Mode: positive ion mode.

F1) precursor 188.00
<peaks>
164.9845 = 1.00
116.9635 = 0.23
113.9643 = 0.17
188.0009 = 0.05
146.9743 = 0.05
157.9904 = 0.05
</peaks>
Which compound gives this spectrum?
Reads as inorganic or metal-containing ion. Estimated probability 0.65. RT = 8.1 min

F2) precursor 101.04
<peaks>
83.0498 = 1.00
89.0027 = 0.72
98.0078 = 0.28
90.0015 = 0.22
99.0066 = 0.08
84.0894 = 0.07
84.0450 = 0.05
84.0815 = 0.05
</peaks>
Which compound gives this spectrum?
No annotation. RT = 8.2 min

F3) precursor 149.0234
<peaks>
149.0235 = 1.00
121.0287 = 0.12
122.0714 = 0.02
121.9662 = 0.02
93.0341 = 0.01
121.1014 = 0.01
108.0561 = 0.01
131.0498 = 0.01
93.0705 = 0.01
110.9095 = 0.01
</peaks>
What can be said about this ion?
Fragments with one fitting formula: 93.0341 C6H5O+. RT = 8.2 min

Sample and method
Mass spectrometer: Q Exactive
This injection: dose: 1 uM; run type: standard; material: mixture of 137 standard compounds; method: Q Exactive
Study: 137 Standarts QE No Background
Keywords: Calibration Curve, 137 Standards
